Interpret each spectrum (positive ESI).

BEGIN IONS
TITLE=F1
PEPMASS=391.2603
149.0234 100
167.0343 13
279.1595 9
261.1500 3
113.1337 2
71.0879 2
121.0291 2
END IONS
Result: Candidate ion formulas, none certain: C22H35N2O4+ 0.20. tR 13.9 min.

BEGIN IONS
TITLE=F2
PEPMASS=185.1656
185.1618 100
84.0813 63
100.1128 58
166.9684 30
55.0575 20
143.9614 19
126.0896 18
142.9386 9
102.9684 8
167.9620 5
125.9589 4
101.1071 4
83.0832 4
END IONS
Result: Low-mass fragments fit 101.1071 C5H13N2+, 100.1128 C6H14N+, 84.0813 C5H10N+. Possible markers: 84.0813 (lysine or pipecolate immonium). tR 11.5 min.

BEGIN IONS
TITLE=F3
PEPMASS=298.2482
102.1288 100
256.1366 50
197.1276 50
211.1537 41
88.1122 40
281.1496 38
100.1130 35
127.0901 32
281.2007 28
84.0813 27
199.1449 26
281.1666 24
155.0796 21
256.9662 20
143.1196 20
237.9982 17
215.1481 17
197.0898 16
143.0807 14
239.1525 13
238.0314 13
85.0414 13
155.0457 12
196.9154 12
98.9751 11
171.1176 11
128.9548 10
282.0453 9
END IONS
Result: Low-mass fragments fit 102.1288 C6H16N+, 100.1130 C6H14N+, 88.1122 C5H14N+, 84.0813 C5H10N+. Possible markers: 84.0813 (lysine or pipecolate immonium). tR 12.9 min.

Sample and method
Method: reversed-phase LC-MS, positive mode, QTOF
Run type: pooled QC
Title: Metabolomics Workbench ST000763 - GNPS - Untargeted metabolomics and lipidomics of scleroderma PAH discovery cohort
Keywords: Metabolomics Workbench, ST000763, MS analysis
